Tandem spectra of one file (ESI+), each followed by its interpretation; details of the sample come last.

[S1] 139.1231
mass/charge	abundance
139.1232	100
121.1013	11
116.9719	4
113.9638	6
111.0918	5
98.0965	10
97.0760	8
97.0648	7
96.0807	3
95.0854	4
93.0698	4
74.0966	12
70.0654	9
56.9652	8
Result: Neutral losses: C2H4 to 111.0918, C3H6 to 97.0760. Tentative composition C8H15N2+. The call may need more than this one scan. RT = 227 s

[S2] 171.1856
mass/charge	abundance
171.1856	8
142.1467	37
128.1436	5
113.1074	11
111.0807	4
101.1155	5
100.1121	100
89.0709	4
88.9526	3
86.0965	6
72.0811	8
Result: Likely formula C10H22N2 ([M+H]+, ion C10H23N2+). RT = 229 s.
Ranked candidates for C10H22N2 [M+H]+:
N,N,N',N'-tetraethylethene-1,2-diamine, CCN(C=CN(CC)CC)CC (0.17)
something else (0.83)

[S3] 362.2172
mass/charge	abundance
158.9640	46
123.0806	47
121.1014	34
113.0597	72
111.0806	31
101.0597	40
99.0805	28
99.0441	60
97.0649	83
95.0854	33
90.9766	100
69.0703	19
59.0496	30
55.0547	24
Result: Likely formula C17H28O7 ([M+NH4]+, ion C17H32NO7+). RT = 236 s

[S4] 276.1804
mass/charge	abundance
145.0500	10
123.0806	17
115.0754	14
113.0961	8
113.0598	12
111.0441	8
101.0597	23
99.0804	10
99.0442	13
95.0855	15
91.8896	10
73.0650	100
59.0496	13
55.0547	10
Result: Likely formula C13H22O5 ([M+NH4]+, ion C13H26NO5+). RT = 214 s

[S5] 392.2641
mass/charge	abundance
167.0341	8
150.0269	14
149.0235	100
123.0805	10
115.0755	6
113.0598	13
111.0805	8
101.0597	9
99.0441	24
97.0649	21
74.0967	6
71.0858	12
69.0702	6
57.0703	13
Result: Likely formula C19H34O7 ([M+NH4]+, ion C19H38NO7+). A better scan would help confirm this. RT = 234 s

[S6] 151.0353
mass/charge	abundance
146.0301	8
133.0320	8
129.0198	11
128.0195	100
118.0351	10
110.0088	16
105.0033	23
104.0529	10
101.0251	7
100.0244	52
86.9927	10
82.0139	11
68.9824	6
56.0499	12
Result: Probably not a sample metabolite as such: magnesium adduct ion, MgC5H7N2O2+. RT = 225 s

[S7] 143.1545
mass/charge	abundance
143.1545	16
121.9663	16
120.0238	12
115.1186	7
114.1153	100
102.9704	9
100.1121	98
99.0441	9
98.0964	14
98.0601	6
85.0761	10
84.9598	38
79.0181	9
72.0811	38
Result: Neutral losses: C2H7N to 98.0964. Likely formula C8H18N2 ([M+H]+, ion C8H19N2+). RT = 235 s

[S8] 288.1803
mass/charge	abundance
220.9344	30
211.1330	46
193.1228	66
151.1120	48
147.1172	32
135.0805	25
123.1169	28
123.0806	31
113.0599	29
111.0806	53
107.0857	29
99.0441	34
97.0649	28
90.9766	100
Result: Tentative composition C14H26NO5+. RT = 220 s

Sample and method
Organism or sample type: Bacteroides thetatiotaomicron
MS platform: Q Exactive
Preparation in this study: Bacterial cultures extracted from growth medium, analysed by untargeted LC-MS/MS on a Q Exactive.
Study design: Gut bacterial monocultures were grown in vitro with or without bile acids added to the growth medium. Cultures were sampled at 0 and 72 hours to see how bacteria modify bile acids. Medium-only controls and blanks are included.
Treatment: bile acids added
Strain: G000011065 | Bacteroides thetaiotaomicron ATCC 29741
Material: bacterial culture
Time: 72 h
Project: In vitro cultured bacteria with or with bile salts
